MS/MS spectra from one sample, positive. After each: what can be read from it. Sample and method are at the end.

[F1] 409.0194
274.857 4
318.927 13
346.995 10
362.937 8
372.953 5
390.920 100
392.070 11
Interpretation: Reads as inorganic or metal-containing ion. This scan alone may not settle the call. Estimated probability 0.78. RT 9.0 min. CE 35.

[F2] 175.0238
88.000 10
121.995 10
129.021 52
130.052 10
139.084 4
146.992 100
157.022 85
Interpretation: Reads as inorganic or metal-containing ion. This scan alone may not settle the call. Estimated probability 0.78. RT 8.9 min. CE 35.

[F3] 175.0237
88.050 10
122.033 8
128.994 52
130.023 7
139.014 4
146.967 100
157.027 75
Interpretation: Reads as inorganic or metal-containing ion. This scan alone may not settle the call. Estimated probability 0.78. RT 9.0 min. CE 35.

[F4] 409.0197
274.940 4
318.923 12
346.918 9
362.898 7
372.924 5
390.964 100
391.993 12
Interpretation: Reads as inorganic or metal-containing ion. Estimated probability 0.65. RT 8.9 min. CE 35.

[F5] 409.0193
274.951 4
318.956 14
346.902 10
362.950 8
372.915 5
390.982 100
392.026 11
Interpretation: Reads as inorganic or metal-containing ion. This scan alone may not settle the call. Estimated probability 0.78. RT 9.0 min. CE 35.

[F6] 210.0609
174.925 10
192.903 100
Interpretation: Reads as inorganic or metal-containing ion. This scan alone may not settle the call. Estimated probability 0.78. RT 8.9 min. CE 35.

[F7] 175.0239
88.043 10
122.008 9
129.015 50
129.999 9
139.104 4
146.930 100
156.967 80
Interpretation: Reads as inorganic or metal-containing ion. This scan alone may not settle the call. Estimated probability 0.78. RT 8.9 min. CE 35.

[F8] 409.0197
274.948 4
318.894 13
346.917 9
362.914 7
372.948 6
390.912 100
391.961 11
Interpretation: Reads as inorganic or metal-containing ion. Estimated probability 0.80. RT 9.0 min. CE 35.

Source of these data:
Listed for the study as a whole: Jatropha curcas, blank sample
Mass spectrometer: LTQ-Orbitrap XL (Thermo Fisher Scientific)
Sample metadata: dev stage: stage 4; organism: Jatropha curcas; isolate: KDRI2022_SE15_JC0004; tissue: fruit
Project: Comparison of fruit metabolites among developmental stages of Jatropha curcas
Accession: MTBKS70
